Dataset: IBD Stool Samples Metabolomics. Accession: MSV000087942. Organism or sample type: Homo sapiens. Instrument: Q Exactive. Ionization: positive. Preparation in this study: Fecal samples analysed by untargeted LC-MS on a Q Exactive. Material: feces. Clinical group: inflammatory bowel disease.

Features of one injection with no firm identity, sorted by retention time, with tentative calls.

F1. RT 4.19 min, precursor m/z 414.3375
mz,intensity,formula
414.3369,100,precursor
396.3263,9,C27H42NO+
361.2368,3,
273.2213,4,C19H29O+
271.2060,11,C19H27O+
161.1328,11,C12H17+
149.1328,3,C11H17+
147.1171,2,C11H15+
126.1282,6,C8H16N+
118.0865,4,C5H12NO2+
109.1015,3,C8H13+
81.0700,3,C6H9+
71.0859,3,C5H11+
70.0655,3,C4H8N+
Assignment: [M+H]+ of C27H43NO2; best candidate, uncertain: Solasodine, CC1CCC2(NC1)OC1CC3C4CC=C5CC(O)CCC5(C)C4CCC3(C)C1C2C. Class: Steroids and steroid derivatives.
Possible structures for C27H43NO2 [M+H]+ (probability): Solasodine, CC1CCC2(NC1)OC1CC3C4CC=C5CC(O)CCC5(C)C4CCC3(C)C1C2C 0.51; CC1CCC2(NC1)OC1CC3C4CCC5CCC=C(O)C5(C)C4CCC3(C)C1C2C 0.13; something else 0.36

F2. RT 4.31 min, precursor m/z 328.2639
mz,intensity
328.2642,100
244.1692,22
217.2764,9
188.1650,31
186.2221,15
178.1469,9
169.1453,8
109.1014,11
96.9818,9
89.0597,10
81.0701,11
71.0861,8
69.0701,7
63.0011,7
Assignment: Ion formula C22H34NO+; adduct and structure open. This scan alone may not settle the call.

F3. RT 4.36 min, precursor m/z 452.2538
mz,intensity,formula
180.1022,12,C10H14NO2+
160.0759,100,C10H10NO+
149.1328,12,C11H17+
133.1014,27,C10H13+
121.1015,13,C9H13+
119.0856,12,C9H11+
109.1014,30,C8H13+
99.0805,14,C6H11O+
95.0856,25,C7H11+
93.0701,15,C7H9+
85.0650,14,C5H9O+
81.0701,34,C6H9+
69.0703,14,C5H9+
67.0547,19,C5H7+
Assignment: Tentative composition C26H34N3O4+. This scan alone may not settle the call.

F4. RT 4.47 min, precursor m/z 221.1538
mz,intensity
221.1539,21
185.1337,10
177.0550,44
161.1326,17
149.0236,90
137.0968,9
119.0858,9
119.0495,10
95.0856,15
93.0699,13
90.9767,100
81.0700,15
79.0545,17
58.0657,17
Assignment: Ion formula C14H21O2+; adduct and structure open. This scan alone may not settle the call. Some main peaks are unassigned, so the spectrum may be mixed.

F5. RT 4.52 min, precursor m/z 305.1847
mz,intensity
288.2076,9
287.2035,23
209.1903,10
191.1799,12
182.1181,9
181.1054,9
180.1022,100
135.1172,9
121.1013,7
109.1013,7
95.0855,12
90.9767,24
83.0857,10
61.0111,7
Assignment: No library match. No confident formula. Fragments with one fitting formula: 135.1172 C10H15+, 121.1013 C9H13+, 109.1013 C8H13+, 95.0855 C7H11+, 83.0857 C6H11+.

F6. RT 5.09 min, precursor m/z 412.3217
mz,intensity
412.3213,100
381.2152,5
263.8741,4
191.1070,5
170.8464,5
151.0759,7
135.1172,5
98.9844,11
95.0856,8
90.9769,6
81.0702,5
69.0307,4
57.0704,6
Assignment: Tentative composition C27H42NO2+.

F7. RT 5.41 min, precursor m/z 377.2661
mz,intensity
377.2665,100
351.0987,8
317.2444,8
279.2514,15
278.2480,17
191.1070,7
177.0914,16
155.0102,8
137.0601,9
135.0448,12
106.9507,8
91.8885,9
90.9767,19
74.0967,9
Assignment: Tentative composition C21H38NaO4+. Another ion of the same compound would help confirm this.

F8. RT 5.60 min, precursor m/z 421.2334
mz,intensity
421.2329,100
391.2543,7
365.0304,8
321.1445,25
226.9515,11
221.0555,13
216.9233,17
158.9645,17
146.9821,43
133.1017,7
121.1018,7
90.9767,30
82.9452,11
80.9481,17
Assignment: [M+Na]+ of C18H39O7P, probably Tri(butoxyethyl)phosphate, CCCCOCCOP(=O)(OCCOCCCC)OCCOCCCC.

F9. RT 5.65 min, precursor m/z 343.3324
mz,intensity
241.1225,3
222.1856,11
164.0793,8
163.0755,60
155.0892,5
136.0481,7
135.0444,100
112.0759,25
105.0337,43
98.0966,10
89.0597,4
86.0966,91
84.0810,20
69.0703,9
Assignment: Tentative composition C20H43N2O2+. This spectrum alone may not be enough to confirm it.

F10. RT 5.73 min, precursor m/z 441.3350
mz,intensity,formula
441.3343,31,precursor
205.1229,21,C13H17O2+
165.0913,100,C10H13O2+
149.1328,12,C11H17+
149.0964,13,C10H13O+
133.1017,12,C10H13+
119.0859,11,C9H11+
109.1013,25,C8H13+
107.0857,16,C8H11+
95.0856,18,C7H11+
93.0701,10,C7H9+
89.0598,11,
81.0701,22,C6H9+
69.0703,14,C5H9+
Assignment: Tentatively 13'-hydroxy-alpha-tocotrienol, CC(=CCCC(C)=CCCC(C)=CCCC1(C)CCc2c(C)c(O)c(C)c(C)c2O1)CO or a related isomer (C29H44O3, [M+H]+). Class: Prenol lipids.
Possible structures for C29H44O3 [M+H]+ (probability): 13'-hydroxy-alpha-tocotrienol, CC(=CCCC(C)=CCCC(C)=CCCC1(C)CCc2c(C)c(O)c(C)c(C)c2O1)CO 0.34; Vatiquinone, CC(C)=CCCC(C)=CCCC(C)=CCCC(C)(O)CCC1=C(C)C(=O)C(C)=C(C)C1=O 0.06; something else 0.60

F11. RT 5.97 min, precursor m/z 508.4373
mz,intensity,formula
451.1117,9,
438.0572,9,
379.1426,9,
175.1123,10,C12H15O+
166.0949,12,
165.0912,100,C10H13O2+
149.0965,13,C10H13O+
135.1174,13,C10H15+
109.1013,12,C8H13+
104.1072,21,C5H14NO+
95.0856,26,C7H11+
93.0702,9,C7H9+
91.8891,18,
90.9767,22,
Assignment: Tentative composition C31H58NO4+.

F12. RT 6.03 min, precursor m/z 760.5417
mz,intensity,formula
593.5726,5,
571.3094,5,
392.3188,5,
217.2496,4,
147.0652,7,C6H11O4+
133.0863,20,C6H13O3+
103.0391,100,C4H7O3+
89.0598,36,C4H9O2+
87.0442,13,C4H7O2+
85.1014,21,C6H13+
75.0218,5,
73.0651,9,C4H9O+
71.0859,20,C5H11+
57.0704,27,C4H9+
Assignment: Tentatively CCCCCCCCCCCCCOCCOCCOCCOCCOCCOCCOCCOCCOCCOCCOCCOCC(=O)O or a related isomer (C37H74O14, [M+NH4]+). Class: Carboxylic acids and derivatives.
Possible structures for C37H74O14 [M+NH4]+ (probability): CCCCCCCCCCCCCOCCOCCOCCOCCOCCOCCOCCOCCOCCOCCOCCOCC(=O)O 0.55; something else 0.45

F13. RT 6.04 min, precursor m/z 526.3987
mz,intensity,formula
147.1017,8,C7H15O3+
133.0861,16,C6H13O3+
109.1016,12,C8H13+
103.0755,20,C5H11O2+
103.0391,100,C4H7O3+
95.0856,16,C7H11+
89.0598,48,C4H9O2+
87.0442,20,C4H7O2+
85.1014,25,C6H13+
81.0701,10,C6H9+
71.0859,28,C5H11+
69.0702,10,C5H9+
59.0497,14,C3H7O+
57.0704,35,C4H9+
Assignment: Tentatively CCCCCCCCCCCCOCCOCCOCCOCCOCCOCCOCC(=O)O or a related isomer (C26H52O9, [M+NH4]+). Class: Carboxylic acids and derivatives.
Possible structures for C26H52O9 [M+NH4]+ (probability): CCCCCCCCCCCCOCCOCCOCCOCCOCCOCCOCC(=O)O 0.59; CCCCCCCCOCCOCCOCCOCCOCCOCCOCC(=O)OC(C)(C)C 0.05; something else 0.36

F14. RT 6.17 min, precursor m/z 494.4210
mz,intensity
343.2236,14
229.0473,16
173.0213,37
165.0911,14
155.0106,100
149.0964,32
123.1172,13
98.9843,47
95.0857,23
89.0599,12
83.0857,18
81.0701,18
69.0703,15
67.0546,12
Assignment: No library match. No confident formula. Fragments with one fitting formula: 149.0964 C10H13O+, 123.1172 C9H15+, 95.0857 C7H11+, 89.0599 C4H9O2+, 83.0857 C6H11+, 81.0701 C6H9+, 69.0703 C5H9+, 67.0546 C5H7+.

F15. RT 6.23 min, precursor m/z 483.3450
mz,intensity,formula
483.3445,12,precursor
321.2769,9,C19H38NaO2+
284.1786,12,
283.1757,40,
177.1129,15,
134.0895,3,
133.1012,7,C10H13+
133.0863,54,
95.0855,4,
90.9767,6,
90.0631,7,
89.0598,100,
87.0442,5,C4H7O2+
71.0858,3,
Assignment: Likely formula C29H48O4 ([M+Na]+, ion C29H48NaO4+). Class: Prenol lipids. Another ion of the same compound would help confirm this.

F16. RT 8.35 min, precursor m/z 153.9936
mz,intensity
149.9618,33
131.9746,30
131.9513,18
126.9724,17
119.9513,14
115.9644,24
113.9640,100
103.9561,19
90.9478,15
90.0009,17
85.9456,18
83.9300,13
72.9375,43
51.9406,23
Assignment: Likely inorganic or metal-containing ion.
